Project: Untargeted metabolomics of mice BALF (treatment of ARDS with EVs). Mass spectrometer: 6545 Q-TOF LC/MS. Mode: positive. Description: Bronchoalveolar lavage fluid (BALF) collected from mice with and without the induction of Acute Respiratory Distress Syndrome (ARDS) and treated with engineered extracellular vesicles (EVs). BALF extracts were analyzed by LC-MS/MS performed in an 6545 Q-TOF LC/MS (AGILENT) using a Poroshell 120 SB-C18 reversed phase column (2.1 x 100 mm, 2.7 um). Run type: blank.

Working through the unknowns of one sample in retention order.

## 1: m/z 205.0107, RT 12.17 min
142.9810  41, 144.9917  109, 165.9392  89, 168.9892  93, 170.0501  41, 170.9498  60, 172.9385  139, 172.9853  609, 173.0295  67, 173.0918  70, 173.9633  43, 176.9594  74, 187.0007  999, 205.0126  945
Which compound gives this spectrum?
Mass differences fit H2O to 187.0007. Candidate ion formulas, none certain: C3H10O8P+ (score 0.68, explains 44%); C6H9N2O2S2+ (score 0.14, explains 40%). The first would be C3H9O8P as [M+H]+. Assuming C3H10O8P+: main product ions: 187.0007 C3H8O7P+, 172.9853 C2H6O7P+.

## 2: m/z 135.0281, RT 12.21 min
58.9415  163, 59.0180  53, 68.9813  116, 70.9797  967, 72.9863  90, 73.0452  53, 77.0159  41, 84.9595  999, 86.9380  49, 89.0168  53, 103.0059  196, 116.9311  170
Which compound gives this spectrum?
Reads as inorganic or metal-containing ion. Confidence 0.80.

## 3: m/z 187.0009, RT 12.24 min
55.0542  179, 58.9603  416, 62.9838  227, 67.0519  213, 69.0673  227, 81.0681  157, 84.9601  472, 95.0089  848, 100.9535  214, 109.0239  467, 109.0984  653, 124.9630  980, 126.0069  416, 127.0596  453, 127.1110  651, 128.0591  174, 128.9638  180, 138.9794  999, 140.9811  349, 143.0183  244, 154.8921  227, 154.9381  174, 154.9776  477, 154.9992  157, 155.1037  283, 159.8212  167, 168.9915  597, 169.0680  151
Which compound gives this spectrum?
Fragment formulas: 138.9794 C2H4O5P+, 124.9630 CH2O5P+. Tentative composition C3H8O7P+. Some main peaks are unassigned, so the spectrum may be mixed.

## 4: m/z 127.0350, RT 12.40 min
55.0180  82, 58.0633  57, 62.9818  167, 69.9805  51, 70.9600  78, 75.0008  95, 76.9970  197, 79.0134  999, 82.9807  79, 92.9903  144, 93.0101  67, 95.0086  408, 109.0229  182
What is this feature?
Reads as magnesium adduct ion (MgC3H7N2O2+). Confidence 0.71.

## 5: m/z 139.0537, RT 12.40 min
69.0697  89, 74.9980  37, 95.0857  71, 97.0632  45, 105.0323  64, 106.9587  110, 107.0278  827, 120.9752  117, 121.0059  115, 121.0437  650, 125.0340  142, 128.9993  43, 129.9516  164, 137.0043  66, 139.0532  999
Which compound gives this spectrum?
Mass differences fit H2O to 121.0437, CH4O to 107.0278.

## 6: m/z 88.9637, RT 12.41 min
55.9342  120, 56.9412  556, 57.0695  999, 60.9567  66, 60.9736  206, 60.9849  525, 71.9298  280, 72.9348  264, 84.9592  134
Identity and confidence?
Reads as inorganic or metal-containing ion. Confidence 0.80.

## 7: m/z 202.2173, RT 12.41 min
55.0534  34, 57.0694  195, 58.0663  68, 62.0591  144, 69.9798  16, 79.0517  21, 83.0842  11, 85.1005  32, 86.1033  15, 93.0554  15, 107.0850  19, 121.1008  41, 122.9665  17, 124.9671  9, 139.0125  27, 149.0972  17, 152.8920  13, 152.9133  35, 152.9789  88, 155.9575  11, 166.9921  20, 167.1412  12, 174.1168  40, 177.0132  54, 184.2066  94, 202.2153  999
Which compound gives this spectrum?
Mass differences fit H2O to 184.2066. Assigned ions: 184.2066 C12H26N+, 62.0591 C2H8NO+, 57.0694 C4H9+. C12H28NO+; most likely C12H27NO as [M+H]+. No structure assigned. Confidence 0.83.

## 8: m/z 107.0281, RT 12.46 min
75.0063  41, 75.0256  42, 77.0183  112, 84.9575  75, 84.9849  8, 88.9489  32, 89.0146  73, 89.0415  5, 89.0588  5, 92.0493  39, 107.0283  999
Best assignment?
Mass differences fit CH2O to 77.0183.

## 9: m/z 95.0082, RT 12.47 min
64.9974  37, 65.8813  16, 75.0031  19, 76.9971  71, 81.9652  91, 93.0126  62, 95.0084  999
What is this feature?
Mass differences fit H2O to 76.9971, CH2O to 64.9974.

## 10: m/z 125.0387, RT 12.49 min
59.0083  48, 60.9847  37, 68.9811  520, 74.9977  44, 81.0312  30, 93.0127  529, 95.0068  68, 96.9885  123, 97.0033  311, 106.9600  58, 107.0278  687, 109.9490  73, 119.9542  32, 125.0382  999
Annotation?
Reads as aluminium adduct ion (AlC2H10O4+). Confidence 0.56.

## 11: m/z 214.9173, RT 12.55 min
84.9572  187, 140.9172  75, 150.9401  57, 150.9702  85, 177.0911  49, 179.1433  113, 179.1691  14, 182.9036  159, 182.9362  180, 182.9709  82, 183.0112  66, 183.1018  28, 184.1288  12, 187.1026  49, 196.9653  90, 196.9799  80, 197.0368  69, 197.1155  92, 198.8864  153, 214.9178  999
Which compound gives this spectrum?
Reads as inorganic or metal-containing ion. A better scan would help confirm this. Confidence 0.67.

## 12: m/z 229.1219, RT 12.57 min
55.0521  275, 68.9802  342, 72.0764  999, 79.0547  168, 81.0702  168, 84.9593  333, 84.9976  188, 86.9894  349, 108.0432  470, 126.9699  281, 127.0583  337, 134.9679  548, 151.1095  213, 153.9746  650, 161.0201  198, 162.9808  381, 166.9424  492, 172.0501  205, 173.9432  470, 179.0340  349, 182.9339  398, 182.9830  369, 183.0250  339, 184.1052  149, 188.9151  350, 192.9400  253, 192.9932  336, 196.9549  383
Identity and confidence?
Not annotated.

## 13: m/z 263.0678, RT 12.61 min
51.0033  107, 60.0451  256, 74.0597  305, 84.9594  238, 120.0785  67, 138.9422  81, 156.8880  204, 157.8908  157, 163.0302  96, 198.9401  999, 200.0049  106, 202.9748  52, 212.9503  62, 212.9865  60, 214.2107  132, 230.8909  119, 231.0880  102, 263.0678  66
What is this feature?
No confident match or formula.

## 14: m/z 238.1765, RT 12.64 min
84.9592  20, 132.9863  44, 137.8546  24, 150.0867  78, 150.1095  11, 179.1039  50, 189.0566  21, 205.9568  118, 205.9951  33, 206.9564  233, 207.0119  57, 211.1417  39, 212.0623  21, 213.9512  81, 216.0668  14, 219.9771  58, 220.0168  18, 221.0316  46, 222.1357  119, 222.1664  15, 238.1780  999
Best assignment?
Tentative composition C12H25NNaO2+. Another ion of the same compound would help confirm this.

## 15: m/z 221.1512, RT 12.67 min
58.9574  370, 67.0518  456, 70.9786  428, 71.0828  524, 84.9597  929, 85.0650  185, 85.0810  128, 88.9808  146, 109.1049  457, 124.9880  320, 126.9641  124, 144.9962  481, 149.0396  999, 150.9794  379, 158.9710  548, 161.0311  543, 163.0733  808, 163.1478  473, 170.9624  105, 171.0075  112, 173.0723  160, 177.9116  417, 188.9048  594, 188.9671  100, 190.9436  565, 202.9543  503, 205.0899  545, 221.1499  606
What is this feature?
Tentative composition C12H22NaO2+. Another ion of the same compound would help confirm this. Some main peaks are unassigned, so the spectrum may be mixed.

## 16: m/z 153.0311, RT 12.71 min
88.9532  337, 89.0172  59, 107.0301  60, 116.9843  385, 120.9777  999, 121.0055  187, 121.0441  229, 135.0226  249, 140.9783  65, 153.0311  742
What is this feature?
Reads as inorganic or metal-containing ion. Confidence 0.80.

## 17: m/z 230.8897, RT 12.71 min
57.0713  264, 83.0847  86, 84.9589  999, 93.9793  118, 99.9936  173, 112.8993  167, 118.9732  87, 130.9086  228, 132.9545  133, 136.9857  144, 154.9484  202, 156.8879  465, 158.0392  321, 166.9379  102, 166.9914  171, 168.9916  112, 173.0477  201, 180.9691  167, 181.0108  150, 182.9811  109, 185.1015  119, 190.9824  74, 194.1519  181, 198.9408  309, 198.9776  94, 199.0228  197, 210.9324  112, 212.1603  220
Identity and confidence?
Mass differences fit C2H2O3 to 156.8879.

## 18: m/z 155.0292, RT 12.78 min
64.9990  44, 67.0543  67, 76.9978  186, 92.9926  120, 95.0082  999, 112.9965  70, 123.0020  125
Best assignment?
Mass differences fit CH4O to 123.0020, C2H4O2 to 95.0082.

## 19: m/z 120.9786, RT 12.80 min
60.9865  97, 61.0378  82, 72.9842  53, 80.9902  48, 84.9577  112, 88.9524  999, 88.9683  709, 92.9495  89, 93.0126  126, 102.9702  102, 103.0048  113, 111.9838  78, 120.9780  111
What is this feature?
Mass differences fit CH4O to 88.9524, 2 H2O to 84.9577.
